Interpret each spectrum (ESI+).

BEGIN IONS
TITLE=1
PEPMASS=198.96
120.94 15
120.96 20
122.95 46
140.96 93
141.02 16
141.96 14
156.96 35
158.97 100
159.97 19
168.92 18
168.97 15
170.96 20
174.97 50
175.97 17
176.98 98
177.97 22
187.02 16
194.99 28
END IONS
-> Likely inorganic or metal-containing ion. Estimated probability 0.80. tR 329 s.

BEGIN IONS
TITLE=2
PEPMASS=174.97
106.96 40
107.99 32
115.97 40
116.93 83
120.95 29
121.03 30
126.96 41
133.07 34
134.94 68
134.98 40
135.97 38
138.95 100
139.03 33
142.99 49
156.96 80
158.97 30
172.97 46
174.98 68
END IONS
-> Likely inorganic or metal-containing ion. Estimated probability 0.65. tR 334 s.

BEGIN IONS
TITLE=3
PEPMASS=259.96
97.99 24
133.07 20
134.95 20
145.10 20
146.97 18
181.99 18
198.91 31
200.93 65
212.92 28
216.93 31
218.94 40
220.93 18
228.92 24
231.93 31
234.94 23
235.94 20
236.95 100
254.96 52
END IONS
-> Likely inorganic or metal-containing ion. Estimated probability 0.65. tR 343 s.

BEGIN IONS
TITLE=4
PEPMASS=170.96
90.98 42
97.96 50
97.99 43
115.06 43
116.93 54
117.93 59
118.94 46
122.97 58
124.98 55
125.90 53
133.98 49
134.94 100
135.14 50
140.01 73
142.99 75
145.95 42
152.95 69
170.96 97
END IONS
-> Likely inorganic or metal-containing ion. Estimated probability 0.65. tR 310 s.

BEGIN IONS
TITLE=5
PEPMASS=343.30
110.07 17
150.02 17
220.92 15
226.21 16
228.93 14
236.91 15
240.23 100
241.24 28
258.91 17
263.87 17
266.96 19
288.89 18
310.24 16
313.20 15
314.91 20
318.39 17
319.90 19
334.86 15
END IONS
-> Ion formula C19H39N2O3+; adduct and structure open. A better scan would help confirm this. tR 305 s.

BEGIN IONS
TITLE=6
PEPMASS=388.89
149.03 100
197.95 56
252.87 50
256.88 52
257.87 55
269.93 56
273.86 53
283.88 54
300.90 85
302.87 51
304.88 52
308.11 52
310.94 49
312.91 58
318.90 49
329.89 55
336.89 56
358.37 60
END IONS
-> Likely inorganic or metal-containing ion. Estimated probability 0.65. tR 321 s.

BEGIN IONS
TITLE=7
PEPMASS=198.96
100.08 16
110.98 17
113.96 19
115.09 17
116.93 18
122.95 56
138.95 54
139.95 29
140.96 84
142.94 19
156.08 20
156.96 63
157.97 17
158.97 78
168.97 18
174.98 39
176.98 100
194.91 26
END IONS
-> Likely inorganic or metal-containing ion. Estimated probability 0.80. tR 370 s.

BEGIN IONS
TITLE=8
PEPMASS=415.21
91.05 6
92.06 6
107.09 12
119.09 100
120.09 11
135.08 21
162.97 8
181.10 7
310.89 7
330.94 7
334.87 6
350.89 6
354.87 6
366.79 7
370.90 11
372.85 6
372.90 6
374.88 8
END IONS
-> Ion formula probably C24H31O6+. Estimated probability 0.68. tR 333 s.

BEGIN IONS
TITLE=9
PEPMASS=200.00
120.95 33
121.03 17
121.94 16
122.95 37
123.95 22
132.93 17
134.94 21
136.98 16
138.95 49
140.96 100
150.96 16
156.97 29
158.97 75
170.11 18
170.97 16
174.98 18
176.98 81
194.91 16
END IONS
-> Likely inorganic or metal-containing ion. Estimated probability 0.65. tR 346 s.

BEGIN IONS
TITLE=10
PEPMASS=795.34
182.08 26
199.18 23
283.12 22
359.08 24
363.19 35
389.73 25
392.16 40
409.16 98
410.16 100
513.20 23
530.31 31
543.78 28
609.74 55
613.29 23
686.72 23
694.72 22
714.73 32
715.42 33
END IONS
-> Ion formula probably C44H52NaO12+. Another ion of the same compound would help confirm this. tR 312 s.

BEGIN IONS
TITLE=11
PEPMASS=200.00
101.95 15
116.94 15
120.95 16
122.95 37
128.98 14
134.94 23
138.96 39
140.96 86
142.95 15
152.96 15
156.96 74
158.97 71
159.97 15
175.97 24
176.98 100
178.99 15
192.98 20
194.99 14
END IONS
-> Likely inorganic or metal-containing ion. Estimated probability 0.80. tR 367 s.

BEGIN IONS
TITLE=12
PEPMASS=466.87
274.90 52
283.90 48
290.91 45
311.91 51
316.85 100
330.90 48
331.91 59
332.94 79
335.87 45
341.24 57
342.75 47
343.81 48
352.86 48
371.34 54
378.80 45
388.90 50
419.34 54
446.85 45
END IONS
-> Likely inorganic or metal-containing ion. Estimated probability 0.65. tR 304 s.

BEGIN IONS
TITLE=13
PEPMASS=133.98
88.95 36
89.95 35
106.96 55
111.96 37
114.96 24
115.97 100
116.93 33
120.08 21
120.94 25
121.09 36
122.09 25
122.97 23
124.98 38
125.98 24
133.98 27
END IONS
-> Likely inorganic or metal-containing ion. Estimated probability 0.65. tR 309 s.

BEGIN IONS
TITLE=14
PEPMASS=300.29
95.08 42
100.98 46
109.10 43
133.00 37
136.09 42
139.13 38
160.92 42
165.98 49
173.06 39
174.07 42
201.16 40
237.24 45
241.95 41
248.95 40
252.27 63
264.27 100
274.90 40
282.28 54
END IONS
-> Ion formula probably C18H38NO2+. A better scan would help confirm this. tR 353 s.

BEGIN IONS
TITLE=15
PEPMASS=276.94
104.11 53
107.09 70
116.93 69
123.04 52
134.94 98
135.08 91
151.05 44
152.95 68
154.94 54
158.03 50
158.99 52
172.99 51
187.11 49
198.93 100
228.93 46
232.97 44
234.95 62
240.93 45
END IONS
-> Likely inorganic or metal-containing ion. Estimated probability 0.65. tR 345 s.

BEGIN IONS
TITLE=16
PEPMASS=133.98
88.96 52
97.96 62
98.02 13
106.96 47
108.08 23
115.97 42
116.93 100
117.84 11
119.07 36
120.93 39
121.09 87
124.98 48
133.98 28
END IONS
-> Likely inorganic or metal-containing ion. Estimated probability 0.80. tR 342 s.

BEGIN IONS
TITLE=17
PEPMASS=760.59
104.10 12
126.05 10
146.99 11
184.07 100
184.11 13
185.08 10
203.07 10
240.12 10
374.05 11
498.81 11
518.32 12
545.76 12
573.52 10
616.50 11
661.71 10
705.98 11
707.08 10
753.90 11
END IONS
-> Likely formula C42H82NO8P ([M+H]+, ion C42H83NO8P+). Class: Glycerophospholipids. Estimated probability 0.75. tR 370 s.

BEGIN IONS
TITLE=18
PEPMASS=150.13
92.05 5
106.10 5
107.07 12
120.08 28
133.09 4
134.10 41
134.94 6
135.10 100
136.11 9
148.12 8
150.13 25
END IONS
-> Ion formula probably C10H16N+. Estimated probability 0.90. tR 309 s.

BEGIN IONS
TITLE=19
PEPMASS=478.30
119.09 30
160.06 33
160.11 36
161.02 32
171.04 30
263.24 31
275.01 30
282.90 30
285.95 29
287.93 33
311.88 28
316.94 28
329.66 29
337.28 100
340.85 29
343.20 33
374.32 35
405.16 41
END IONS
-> Ion formula probably C23H45NO7P+. A better scan would help confirm this. tR 357 s.

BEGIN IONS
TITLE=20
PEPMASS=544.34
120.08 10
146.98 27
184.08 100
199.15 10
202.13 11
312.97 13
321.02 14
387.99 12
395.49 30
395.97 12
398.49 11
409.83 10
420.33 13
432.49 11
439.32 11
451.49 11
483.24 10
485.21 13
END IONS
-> Ion formula probably C28H51NO7P+. A better scan would help confirm this. tR 362 s.

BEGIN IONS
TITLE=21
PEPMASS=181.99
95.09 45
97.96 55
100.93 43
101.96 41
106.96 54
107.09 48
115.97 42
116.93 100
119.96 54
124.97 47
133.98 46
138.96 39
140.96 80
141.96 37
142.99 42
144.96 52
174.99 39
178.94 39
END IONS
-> Likely inorganic or metal-containing ion. Estimated probability 0.65. tR 325 s.

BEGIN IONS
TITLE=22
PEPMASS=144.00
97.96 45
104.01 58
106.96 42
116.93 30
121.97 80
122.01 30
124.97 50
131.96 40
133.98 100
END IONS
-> Likely inorganic or metal-containing ion. Estimated probability 0.80. tR 328 s.

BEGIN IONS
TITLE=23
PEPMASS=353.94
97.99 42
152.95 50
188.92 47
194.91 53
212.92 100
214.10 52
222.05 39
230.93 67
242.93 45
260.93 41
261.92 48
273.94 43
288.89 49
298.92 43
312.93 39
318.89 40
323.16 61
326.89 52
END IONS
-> Likely inorganic or metal-containing ion. Estimated probability 0.65. tR 315 s.

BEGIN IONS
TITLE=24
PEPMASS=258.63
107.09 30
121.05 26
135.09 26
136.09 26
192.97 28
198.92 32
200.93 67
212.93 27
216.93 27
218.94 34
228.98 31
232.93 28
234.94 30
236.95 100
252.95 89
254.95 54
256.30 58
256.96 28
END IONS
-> Likely inorganic or metal-containing ion. Estimated probability 0.65. tR 362 s.

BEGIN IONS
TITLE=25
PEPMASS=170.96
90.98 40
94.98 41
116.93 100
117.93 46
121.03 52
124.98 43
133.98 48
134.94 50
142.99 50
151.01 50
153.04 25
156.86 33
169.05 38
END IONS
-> Likely inorganic or metal-containing ion. Estimated probability 0.65. tR 335 s.

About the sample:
Source: Homo sapiens
Acquired on: maXis
Preparation in this study: Sputum extracted sequentially with ethyl acetate then methanol, dried and redissolved in methanol. Bruker maXis qTOF, water/acetonitrile gradient with 0.1% formic acid, 840 s run, positive ion data-dependent MS/MS.
Method: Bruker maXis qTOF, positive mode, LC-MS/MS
Material: sputum
Extract: ethyl acetate then methanol
Clinical group: cystic fibrosis
Study: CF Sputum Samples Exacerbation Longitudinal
